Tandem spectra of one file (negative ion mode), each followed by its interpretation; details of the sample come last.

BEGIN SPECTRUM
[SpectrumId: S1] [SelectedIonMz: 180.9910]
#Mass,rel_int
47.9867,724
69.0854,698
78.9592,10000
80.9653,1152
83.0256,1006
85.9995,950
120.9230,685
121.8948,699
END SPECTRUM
Ion C4H6O6P-, likely [M-H]- of C4H7O6P; structure open. Confidence 0.73. Retention 12.6 min. Energy setting: 77.

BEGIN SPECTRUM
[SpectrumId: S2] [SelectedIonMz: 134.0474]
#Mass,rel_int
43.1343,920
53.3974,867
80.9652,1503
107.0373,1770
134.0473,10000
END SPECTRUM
Mass differences fit HCN to 107.0373. Composition C5H4N5-; not identified further. A better scan would help confirm this. Retention 11.9 min. Energy setting: 77.

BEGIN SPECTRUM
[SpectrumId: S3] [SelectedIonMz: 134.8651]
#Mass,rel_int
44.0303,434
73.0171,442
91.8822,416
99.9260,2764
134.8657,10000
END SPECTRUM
Reads as inorganic or metal-containing ion. Confidence 0.65. The spectrum may be mixed. Retention 11.1 min. Energy setting: 77.

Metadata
Organism: Escherichia coli
Instrument: Thermo Orbitrap Exploris 240
Dose: 4x MIC
Strain: clinical isolate
Time: 4 h
Material: bacterial cell pellet
Project: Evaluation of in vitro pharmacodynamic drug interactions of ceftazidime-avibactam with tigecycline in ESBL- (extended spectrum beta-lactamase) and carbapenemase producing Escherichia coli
